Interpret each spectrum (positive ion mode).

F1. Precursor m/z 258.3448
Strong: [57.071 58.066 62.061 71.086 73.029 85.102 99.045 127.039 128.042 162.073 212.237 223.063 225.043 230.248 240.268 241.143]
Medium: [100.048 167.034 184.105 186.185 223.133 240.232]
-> Fragments with one fitting formula: 58.066 C3H8N+, 57.071 C4H9+. Energy setting: 25.

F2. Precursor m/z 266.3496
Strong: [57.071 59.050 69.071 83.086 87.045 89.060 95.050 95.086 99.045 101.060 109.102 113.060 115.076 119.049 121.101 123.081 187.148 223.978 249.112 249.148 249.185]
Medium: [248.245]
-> No annotation. Energy setting: 25.

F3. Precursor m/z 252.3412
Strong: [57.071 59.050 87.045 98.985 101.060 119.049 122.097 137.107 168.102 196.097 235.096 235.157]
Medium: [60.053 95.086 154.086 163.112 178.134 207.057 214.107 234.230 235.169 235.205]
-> No confident match or formula. Energy setting: 25.

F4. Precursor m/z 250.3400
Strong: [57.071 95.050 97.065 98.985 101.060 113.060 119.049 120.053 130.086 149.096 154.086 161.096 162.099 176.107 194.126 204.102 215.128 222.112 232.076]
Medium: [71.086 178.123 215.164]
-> No annotation. Energy setting: 25.

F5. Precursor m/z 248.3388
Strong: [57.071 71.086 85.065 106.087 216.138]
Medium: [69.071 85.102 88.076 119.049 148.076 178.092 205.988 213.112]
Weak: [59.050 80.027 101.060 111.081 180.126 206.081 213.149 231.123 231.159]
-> Unknown. Energy setting: 25.

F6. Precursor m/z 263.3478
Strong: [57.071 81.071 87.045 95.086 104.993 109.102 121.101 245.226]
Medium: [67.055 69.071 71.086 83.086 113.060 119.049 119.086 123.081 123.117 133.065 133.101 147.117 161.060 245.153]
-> No confident match or formula. Energy setting: 25.

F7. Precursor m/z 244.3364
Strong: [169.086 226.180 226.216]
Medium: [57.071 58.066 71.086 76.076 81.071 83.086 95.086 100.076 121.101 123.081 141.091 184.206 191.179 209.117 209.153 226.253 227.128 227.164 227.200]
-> Unassigned. Energy setting: 25.

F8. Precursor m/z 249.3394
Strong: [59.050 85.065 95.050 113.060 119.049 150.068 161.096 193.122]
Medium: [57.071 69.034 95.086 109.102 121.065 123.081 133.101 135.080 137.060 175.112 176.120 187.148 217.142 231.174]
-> No confident match or formula. Energy setting: 25.

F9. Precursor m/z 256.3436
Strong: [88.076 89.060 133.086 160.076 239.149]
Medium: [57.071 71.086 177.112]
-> Not annotated. Energy setting: 25.

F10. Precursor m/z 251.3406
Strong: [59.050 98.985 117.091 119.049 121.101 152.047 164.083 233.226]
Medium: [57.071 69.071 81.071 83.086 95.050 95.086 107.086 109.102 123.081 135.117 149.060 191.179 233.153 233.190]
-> Not annotated. Energy setting: 25.

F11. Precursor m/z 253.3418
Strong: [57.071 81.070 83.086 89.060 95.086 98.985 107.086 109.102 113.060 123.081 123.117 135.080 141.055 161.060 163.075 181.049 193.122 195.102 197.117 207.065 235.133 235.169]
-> Not annotated. Energy setting: 25.

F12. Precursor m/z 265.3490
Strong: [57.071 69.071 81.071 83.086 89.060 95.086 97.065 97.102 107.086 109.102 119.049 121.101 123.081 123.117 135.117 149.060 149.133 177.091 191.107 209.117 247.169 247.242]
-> No annotation. Energy setting: 25.

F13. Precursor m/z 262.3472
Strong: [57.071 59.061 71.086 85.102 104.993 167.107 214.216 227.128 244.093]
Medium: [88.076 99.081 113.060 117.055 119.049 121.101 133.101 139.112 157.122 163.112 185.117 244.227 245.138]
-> Fragments with one fitting formula: 59.061 C2H7N2+, 57.071 C4H9+. Energy setting: 25.

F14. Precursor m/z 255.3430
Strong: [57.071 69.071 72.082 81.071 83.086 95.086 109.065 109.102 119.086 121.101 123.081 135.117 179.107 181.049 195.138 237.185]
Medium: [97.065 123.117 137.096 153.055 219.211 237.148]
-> No annotation. Energy setting: 25.

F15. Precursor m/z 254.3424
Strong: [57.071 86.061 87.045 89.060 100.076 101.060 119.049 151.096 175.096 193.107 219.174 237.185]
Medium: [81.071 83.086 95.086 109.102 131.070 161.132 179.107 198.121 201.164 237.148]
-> No confident match or formula. Energy setting: 25.

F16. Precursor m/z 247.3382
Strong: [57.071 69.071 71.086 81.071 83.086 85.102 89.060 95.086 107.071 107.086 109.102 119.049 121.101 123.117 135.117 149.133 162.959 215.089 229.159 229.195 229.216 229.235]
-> No annotation. Energy setting: 25.

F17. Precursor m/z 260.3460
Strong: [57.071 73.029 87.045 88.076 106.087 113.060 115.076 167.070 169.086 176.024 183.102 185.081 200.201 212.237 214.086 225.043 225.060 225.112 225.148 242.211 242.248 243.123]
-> Not annotated. Energy setting: 25.

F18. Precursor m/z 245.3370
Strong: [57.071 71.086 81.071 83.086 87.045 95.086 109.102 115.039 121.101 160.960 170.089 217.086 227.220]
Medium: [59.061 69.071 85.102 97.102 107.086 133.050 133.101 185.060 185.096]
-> Not annotated. Energy setting: 25.

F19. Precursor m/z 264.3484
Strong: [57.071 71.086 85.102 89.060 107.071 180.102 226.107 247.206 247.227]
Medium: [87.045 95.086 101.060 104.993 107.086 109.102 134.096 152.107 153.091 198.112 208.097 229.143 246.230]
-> Unknown. Energy setting: 25.

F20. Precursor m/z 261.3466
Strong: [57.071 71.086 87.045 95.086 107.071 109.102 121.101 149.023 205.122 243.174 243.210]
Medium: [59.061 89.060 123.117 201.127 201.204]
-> Fragments with one fitting formula: 59.061 C2H7N2+. Energy setting: 25.

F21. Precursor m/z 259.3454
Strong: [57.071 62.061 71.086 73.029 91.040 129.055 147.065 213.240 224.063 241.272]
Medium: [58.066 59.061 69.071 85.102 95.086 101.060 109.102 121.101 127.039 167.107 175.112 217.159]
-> Fragments with one fitting formula: 59.061 C2H7N2+, 58.066 C3H8N+, 57.071 C4H9+. Energy setting: 25.

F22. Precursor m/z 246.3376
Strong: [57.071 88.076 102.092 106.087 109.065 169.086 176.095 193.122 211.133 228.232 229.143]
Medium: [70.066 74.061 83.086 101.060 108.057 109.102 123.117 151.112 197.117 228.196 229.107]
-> Not annotated. Energy setting: 25.

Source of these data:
Source: Mus musculus
MS platform: Thermo Q Exactive Plus Orbitrap
Run details: material: liver; time: 12 weeks; dose: 100 mg/kg body weight weekly; treatment: 500 nm polystyrene microplastic; condition: 500 nm; chromatography: None (Direct infusion)
Dataset: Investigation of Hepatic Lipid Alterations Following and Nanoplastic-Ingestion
